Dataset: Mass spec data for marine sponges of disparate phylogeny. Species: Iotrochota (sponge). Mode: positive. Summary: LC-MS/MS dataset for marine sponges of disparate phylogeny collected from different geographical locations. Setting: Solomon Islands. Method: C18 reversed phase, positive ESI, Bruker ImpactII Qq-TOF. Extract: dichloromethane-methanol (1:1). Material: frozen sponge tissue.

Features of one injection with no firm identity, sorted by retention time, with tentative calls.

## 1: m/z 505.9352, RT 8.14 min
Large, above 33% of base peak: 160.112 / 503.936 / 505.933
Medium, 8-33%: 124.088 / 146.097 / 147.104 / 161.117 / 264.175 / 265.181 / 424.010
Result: Small ions: 160.112 C11H14N+, 146.097 C10H12N+. No formula scored well. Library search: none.

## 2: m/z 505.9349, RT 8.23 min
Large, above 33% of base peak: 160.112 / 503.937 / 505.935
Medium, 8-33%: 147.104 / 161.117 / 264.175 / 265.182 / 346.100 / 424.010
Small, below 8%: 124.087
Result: Small ions: 160.112 C11H14N+, 124.087 C6H10N3+. No formula scored well. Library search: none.

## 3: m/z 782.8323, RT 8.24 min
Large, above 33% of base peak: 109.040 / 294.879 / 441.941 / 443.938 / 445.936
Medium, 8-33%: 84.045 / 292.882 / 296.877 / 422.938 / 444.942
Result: Small ions: 109.040 C5H5N2O+, 84.045 C4H6NO+. No formula scored well. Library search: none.

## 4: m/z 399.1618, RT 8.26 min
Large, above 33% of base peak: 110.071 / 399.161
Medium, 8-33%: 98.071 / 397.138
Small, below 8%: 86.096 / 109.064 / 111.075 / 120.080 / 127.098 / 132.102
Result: Small ions: 132.102 C6H14NO2+. No formula scored well. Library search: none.

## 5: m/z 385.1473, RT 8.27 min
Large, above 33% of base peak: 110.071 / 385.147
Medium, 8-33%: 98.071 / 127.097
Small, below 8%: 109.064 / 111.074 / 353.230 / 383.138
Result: Small ions: 127.097 C5H11N4+. Candidate ion formulas, none certain: C14H21N6O7+ (73% of fragment height). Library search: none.

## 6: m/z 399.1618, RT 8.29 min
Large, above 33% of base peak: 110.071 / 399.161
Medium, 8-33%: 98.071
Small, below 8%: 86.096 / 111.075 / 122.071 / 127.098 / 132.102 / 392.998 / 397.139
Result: Small ions: 132.102 C6H14NO2+, 86.096 C5H12N+. No formula scored well. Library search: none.

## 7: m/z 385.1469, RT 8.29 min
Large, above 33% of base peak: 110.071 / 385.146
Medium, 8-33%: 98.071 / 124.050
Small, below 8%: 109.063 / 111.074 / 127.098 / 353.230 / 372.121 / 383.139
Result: No formula scored well. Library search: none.

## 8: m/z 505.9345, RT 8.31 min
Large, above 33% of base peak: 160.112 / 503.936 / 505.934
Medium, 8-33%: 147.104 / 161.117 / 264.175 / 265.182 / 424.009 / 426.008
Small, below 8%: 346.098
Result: Small ions: 160.112 C11H14N+. No formula scored well. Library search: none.

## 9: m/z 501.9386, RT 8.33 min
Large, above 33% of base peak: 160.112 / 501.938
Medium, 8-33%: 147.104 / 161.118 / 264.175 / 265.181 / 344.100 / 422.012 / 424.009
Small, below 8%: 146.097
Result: Small ions: 160.112 C11H14N+, 146.097 C10H12N+. No formula scored well. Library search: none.

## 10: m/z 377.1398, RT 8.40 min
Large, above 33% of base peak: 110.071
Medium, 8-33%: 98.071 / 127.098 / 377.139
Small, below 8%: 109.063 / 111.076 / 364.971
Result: Small ions: 98.071 C4H8N3+. Candidate ion formulas, none certain: C24H17N4O+ (81% of fragment height). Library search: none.

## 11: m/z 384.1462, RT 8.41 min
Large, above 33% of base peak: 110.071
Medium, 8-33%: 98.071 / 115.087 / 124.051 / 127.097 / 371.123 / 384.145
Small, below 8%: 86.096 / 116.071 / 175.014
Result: Small ions: 127.097 C5H11N4+, 116.071 C5H10NO2+, 115.087 C5H11N2O+, 86.096 C5H12N+. Candidate ion formulas, none certain: C22H18N5O2+ (84% of fragment height). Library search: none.

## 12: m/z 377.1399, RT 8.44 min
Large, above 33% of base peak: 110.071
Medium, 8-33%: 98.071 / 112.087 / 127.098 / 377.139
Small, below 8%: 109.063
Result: Small ions: 98.071 C4H8N3+. Candidate ion formulas, none certain: C24H17N4O+ (100% of fragment height). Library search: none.

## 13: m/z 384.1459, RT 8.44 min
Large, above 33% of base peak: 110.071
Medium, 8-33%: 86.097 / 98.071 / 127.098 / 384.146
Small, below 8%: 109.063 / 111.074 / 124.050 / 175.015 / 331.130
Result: Small ions: 86.097 C5H12N+. No formula scored well. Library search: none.

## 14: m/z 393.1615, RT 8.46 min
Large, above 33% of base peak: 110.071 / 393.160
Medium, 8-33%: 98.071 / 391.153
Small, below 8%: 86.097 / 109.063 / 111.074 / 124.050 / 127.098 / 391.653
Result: Small ions: 124.050 C5H6N3O+, 98.071 C4H8N3+. Candidate ion formulas, none certain: C14H25N4O9+ (69% of fragment height). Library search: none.

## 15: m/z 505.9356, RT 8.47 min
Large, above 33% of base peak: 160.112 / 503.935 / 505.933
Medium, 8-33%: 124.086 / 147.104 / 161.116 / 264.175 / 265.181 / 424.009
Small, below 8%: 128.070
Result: Small ions: 160.112 C11H14N+, 124.086 C6H10N3+. No formula scored well. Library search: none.

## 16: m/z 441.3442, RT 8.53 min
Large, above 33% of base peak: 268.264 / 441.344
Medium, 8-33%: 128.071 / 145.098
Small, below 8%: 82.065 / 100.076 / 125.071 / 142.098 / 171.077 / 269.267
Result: Candidate ion formulas, none certain: C23H45N4O4+ (90% of fragment height). Top candidate: [M+H]+ of C23H44N4O4. Under C23H45N4O4+: fragments: 268.264 C17H34NO+, 171.077 C7H11N2O3+, 145.098 C6H13N2O2+, 142.098 C6H12N3O+, 128.071 C6H10NO2+, 125.071 C6H9N2O+, 100.076 C5H10NO+, 82.065 C5H8N+. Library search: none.

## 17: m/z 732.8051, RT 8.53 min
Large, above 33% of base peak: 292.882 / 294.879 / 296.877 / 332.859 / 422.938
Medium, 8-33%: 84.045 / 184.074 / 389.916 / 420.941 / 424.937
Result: Small ions: 84.045 C4H6NO+. Commonly read as 84.045 (glutamate or glutamine fragment), though other structures fit. No formula scored well. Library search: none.

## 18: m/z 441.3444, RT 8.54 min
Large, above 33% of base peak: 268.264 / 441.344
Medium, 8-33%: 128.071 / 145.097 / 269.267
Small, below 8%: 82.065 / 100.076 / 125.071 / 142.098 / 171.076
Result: Small ions: 171.076 C7H11N2O3+, 128.071 C6H10NO2+, 100.076 C5H10NO+, 82.065 C5H8N+. Candidate ion formulas, none certain: C23H45N4O4+ (86% of fragment height). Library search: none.

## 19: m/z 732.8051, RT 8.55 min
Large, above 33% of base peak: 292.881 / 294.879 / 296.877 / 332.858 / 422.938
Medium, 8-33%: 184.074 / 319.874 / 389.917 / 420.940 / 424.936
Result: No formula scored well. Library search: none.

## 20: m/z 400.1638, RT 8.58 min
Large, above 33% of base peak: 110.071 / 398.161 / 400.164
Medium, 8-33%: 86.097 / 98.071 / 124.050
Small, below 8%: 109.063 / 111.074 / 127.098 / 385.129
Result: Small ions: 124.050 C5H6N3O+, 86.097 C5H12N+. No formula scored well. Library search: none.

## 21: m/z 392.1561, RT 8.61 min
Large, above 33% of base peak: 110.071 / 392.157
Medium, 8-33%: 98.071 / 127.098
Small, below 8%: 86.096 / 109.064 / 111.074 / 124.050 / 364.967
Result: Small ions: 98.071 C4H8N3+, 86.096 C5H12N+. Candidate ion formulas, none certain: C17H22N5O6+ (85% of fragment height). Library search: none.

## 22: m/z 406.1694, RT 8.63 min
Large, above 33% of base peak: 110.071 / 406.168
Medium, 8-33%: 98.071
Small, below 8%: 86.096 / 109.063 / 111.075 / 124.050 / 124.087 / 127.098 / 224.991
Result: Small ions: 86.096 C5H12N+. No formula scored well. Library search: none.

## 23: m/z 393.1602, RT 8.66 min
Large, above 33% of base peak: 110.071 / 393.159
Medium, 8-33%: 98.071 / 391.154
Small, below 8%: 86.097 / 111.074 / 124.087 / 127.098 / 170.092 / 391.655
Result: Small ions: 124.087 C6H10N3+, 86.097 C5H12N+. No formula scored well. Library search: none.

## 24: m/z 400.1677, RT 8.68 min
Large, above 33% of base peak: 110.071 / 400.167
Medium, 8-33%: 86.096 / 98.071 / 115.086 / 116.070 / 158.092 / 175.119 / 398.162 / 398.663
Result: Small ions: 116.070 C5H10NO2+, 115.086 C5H11N2O+, 86.096 C5H12N+. No formula scored well. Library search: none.

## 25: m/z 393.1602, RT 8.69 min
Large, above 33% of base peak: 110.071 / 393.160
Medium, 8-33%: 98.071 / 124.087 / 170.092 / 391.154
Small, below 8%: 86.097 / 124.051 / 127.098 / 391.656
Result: Small ions: 170.092 C7H12N3O2+, 86.097 C5H12N+. No formula scored well. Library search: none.

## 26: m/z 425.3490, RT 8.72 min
Large, above 33% of base peak: 425.348 [C23H45N4O3+ (precursor)]
Medium, 8-33%: 84.081 [C5H10N+] / 126.102 [C6H12N3+] / 130.086 [C6H12NO2+] / 172.108 [C7H14N3O2+] / 189.134 [C7H17N4O2+]
Small, below 8%: 95.061 [C5H7N2+] / 95.086 [C7H11+] / 109.076 [C6H9N2+] / 144.113 [C6H14N3O+]
Result: C23H45N4O3+; most likely C23H44N4O3 as [M+H]+. No structure assigned. Class: Carboxylic acids and derivatives.

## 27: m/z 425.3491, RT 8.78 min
Large, above 33% of base peak: 425.348 [C23H45N4O3+ (precursor)]
Medium, 8-33%: 84.081 [C5H10N+] / 126.102 [C6H12N3+] / 130.086 [C6H12NO2+] / 144.113 [C6H14N3O+] / 172.108 [C7H14N3O2+] / 189.135 [C7H17N4O2+]
Small, below 8%: 95.086 [C7H11+] / 121.101 [C9H13+] / 127.087 [C6H11N2O+]
Result: C23H45N4O3+; most likely C23H44N4O3 as [M+H]+. No structure assigned. Class: Carboxylic acids and derivatives.

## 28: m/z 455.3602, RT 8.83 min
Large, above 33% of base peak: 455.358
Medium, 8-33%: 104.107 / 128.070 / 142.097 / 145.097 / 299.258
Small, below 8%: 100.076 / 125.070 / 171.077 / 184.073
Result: Small ions: 145.097 C6H13N2O2+, 142.097 C6H12N3O+, 128.070 C6H10NO2+, 104.107 C5H14NO+, 100.076 C5H10NO+. Commonly read as 104.107 (choline), though other structures fit. Candidate ion formulas, none certain: C24H47N4O4+ (95% of fragment height). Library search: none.

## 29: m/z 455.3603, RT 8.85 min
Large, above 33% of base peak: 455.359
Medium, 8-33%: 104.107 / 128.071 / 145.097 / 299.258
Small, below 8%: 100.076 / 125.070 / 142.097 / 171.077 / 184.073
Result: Small ions: 145.097 C6H13N2O2+, 128.071 C6H10NO2+, 104.107 C5H14NO+, 100.076 C5H10NO+. Commonly read as 104.107 (choline), though other structures fit. Candidate ion formulas, none certain: C24H47N4O4+ (100% of fragment height). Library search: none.

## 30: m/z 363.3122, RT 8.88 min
Large, above 33% of base peak: 110.071 [C5H8N3+] / 363.312 [C21H39N4O+ (precursor)]
Small, below 8%: 98.072 [C4H8N3+] / 111.074 / 127.099
Result: Ion formula probably C21H39N4O+.
Possible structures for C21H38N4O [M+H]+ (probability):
- CCCCCCC=CCCCCCCCC(=O)NCCc1cnc(N)[nH]1 (in silico): 0.12
- other: 0.88
